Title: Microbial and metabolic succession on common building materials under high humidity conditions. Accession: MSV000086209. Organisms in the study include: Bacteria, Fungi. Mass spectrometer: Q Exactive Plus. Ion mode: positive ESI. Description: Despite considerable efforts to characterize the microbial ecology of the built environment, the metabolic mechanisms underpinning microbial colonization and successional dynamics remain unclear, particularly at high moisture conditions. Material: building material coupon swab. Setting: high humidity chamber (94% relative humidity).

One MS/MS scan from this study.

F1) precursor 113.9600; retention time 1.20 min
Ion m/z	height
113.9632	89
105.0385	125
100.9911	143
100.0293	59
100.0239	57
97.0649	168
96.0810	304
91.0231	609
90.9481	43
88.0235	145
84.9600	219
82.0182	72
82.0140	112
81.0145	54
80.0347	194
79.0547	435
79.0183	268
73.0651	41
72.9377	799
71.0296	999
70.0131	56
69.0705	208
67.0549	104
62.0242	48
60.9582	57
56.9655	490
Formula: undetermined. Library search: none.
